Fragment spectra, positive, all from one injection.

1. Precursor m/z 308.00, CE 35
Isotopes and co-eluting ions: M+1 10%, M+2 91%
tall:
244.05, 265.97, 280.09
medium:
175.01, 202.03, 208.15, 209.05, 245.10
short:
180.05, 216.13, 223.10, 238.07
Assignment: Reads as inorganic or metal-containing ion. A better scan would help confirm this. Confidence 0.78. RT 3.4 min.

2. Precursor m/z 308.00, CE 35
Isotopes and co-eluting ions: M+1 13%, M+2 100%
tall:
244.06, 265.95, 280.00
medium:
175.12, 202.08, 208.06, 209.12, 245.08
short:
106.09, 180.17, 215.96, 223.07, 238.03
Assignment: Reads as inorganic or metal-containing ion. A better scan would help confirm this. Confidence 0.78. RT 3.5 min.

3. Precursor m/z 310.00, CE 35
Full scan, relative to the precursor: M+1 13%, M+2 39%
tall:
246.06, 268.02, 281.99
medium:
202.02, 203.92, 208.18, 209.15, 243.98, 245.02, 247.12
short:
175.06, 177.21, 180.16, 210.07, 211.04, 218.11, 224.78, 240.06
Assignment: Reads as inorganic or metal-containing ion. A better scan would help confirm this. Confidence 0.78. RT 3.5 min.

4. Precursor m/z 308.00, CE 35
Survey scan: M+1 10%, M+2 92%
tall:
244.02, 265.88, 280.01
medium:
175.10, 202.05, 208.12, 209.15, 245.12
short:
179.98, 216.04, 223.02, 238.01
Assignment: Reads as inorganic or metal-containing ion. A better scan would help confirm this. Confidence 0.78. RT 3.5 min.

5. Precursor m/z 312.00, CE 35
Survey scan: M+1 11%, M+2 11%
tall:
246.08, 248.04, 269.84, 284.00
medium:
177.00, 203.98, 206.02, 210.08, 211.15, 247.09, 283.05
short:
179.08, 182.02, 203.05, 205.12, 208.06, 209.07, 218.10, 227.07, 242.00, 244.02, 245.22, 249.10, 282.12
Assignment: Reads as inorganic or metal-containing ion. A better scan would help confirm this. Confidence 0.78. RT 3.5 min.

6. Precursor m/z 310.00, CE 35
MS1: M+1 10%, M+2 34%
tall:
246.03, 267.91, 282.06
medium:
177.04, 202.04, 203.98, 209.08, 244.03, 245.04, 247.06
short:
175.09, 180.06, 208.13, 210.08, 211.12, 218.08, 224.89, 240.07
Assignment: Reads as inorganic or metal-containing ion. A better scan would help confirm this. Confidence 0.78. RT 3.5 min.

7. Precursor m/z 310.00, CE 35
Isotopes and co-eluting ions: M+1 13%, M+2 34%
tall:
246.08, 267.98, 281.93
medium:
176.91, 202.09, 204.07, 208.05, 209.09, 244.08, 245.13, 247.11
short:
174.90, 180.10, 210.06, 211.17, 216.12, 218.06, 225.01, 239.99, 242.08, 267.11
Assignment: Reads as inorganic or metal-containing ion. A better scan would help confirm this. Confidence 0.78. RT 3.6 min.

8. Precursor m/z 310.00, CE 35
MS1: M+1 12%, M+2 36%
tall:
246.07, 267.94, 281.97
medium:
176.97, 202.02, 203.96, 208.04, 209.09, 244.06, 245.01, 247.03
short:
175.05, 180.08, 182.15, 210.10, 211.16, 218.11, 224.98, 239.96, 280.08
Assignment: Reads as inorganic or metal-containing ion. A better scan would help confirm this. Confidence 0.78. RT 3.4 min.

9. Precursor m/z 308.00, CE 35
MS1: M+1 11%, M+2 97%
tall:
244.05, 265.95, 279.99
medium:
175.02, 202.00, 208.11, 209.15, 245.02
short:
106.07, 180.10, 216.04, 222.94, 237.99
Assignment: Reads as inorganic or metal-containing ion. A better scan would help confirm this. Confidence 0.78. RT 3.5 min.

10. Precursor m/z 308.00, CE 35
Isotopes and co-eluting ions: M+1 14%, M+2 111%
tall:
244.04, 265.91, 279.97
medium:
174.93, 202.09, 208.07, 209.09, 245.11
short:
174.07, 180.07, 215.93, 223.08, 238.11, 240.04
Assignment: Reads as inorganic or metal-containing ion. Confidence 0.80. RT 3.6 min.

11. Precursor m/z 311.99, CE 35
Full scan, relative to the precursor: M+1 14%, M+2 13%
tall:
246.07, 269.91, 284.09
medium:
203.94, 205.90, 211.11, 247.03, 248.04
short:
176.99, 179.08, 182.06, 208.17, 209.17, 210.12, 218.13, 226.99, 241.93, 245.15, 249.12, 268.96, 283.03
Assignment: Reads as inorganic or metal-containing ion. A better scan would help confirm this. Confidence 0.78. RT 3.5 min.

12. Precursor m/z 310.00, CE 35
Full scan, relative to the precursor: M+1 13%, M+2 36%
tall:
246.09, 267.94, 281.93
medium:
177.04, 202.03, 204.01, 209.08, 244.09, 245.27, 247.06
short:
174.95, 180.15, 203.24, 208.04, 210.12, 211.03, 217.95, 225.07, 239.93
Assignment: Reads as inorganic or metal-containing ion. A better scan would help confirm this. Confidence 0.78. RT 3.6 min.

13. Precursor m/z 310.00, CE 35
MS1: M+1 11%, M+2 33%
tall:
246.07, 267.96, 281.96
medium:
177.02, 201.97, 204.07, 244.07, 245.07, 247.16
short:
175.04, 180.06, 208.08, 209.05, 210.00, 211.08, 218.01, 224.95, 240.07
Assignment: Reads as inorganic or metal-containing ion. A better scan would help confirm this. Confidence 0.78. RT 3.5 min.

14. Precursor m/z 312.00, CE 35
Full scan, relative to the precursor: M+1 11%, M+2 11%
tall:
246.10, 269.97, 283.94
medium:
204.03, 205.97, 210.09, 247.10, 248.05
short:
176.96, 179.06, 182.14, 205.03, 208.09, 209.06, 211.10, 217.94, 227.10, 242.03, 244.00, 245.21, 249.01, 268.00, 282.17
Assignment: Reads as inorganic or metal-containing ion. A better scan would help confirm this. Confidence 0.78. RT 3.6 min.

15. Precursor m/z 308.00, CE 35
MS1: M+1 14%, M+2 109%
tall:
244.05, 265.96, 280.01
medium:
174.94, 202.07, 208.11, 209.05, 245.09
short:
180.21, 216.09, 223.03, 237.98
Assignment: Reads as inorganic or metal-containing ion. A better scan would help confirm this. Confidence 0.78. RT 3.6 min.

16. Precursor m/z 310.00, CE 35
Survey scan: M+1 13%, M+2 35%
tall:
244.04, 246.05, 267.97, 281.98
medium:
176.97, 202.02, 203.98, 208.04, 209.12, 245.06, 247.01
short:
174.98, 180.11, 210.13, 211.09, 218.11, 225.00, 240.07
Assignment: Reads as inorganic or metal-containing ion. A better scan would help confirm this. Confidence 0.78. RT 3.5 min.

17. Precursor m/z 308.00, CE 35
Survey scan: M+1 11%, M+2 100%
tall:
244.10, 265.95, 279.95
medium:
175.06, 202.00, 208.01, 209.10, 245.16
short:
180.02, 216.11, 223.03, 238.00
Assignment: Reads as inorganic or metal-containing ion. A better scan would help confirm this. Confidence 0.78. RT 3.5 min.

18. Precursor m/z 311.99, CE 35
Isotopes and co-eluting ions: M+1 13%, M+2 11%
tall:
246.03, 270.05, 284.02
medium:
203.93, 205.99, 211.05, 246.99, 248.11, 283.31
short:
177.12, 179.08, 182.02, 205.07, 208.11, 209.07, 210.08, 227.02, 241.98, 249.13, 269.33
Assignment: Reads as inorganic or metal-containing ion. A better scan would help confirm this. Confidence 0.78. RT 3.5 min.

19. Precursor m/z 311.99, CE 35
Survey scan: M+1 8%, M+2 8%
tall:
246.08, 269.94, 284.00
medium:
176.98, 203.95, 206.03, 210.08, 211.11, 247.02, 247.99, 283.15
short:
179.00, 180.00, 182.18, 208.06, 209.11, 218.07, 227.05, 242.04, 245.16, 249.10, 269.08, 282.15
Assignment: Reads as inorganic or metal-containing ion. A better scan would help confirm this. Confidence 0.78. RT 3.5 min.

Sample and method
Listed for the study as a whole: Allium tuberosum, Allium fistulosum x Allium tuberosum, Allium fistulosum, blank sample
Mass spectrometer: LTQ-FT (Thermo Fisher Scientific)
Sample metadata: cultivar: Nissatonegi; organism: Allium fistulosum; tissue: leaf
Title: Comaparaive metabolite analysis of three Allium species
Accession: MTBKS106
